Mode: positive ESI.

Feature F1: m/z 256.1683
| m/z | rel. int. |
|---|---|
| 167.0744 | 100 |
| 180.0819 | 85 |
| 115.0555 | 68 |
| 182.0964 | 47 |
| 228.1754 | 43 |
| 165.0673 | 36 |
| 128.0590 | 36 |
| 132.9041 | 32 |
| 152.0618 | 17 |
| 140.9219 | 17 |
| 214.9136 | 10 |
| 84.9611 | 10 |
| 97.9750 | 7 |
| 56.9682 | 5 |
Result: Tentative composition C17H22NO+. It comes off at 25.5 min.

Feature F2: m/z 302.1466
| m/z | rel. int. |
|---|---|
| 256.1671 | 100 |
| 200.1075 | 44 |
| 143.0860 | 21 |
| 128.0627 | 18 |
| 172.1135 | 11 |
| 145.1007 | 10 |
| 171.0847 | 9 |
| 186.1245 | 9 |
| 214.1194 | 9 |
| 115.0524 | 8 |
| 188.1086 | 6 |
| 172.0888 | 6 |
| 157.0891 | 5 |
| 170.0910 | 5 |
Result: Small ions: 145.1007 C11H13+, 143.0860 C11H11+. It comes off at 25.4 min.

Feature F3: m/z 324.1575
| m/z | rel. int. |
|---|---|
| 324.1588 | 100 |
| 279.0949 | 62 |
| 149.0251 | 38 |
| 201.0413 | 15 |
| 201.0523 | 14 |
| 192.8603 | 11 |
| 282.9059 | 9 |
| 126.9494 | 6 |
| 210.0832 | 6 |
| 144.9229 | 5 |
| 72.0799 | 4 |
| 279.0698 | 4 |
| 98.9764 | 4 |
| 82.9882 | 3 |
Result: Ion formula C18H23NNaO3+; adduct and structure open. This ion alone may not settle the call. It comes off at 25.5 min.

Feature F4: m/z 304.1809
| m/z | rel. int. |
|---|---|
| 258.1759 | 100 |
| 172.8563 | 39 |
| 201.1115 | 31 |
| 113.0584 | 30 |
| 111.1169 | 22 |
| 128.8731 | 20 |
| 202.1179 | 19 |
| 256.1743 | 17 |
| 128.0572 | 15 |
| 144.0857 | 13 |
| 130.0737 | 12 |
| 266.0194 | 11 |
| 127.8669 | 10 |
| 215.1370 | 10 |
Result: Mass differences fit CH2O2 to 258.1759. Small ions: 111.1169 C8H15+. It comes off at 25.4 min.

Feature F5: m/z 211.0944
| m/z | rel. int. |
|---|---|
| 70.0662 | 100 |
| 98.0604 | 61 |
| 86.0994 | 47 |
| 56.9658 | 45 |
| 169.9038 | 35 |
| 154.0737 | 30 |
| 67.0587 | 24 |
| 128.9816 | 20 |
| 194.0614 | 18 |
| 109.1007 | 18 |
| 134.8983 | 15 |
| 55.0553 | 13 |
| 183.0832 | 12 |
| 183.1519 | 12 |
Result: Small ions: 109.1007 C8H13+, 55.0553 C4H7+. It comes off at 25.4 min.

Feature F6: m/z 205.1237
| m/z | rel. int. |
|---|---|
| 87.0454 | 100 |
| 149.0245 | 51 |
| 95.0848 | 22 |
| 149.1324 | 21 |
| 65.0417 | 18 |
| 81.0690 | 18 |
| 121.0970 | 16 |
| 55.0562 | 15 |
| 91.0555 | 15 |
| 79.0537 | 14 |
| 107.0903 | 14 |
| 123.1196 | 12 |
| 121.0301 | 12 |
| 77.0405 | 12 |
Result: Tentative composition C13H17O2+. The call may need more than this one scan. It comes off at 25.5 min.

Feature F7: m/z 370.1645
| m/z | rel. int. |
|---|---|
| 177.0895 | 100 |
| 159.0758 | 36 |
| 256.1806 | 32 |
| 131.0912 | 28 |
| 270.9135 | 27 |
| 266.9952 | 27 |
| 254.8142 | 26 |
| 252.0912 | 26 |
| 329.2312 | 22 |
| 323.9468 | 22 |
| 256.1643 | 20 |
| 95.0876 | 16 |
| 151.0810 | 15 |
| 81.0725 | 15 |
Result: Tentative composition C21H24NO5+. It comes off at 25.4 min.

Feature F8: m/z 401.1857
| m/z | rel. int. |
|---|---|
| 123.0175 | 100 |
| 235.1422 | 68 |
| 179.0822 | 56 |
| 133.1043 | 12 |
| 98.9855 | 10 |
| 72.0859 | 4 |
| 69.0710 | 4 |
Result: Reads as calcium adduct ion (CaC18H33O7+). It comes off at 25.5 min.

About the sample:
Source given for the study: vinegar
Mass spectrometer: Agilent 5977B,  TripleTOF5600
Sample: material: commercial vinegar
Project: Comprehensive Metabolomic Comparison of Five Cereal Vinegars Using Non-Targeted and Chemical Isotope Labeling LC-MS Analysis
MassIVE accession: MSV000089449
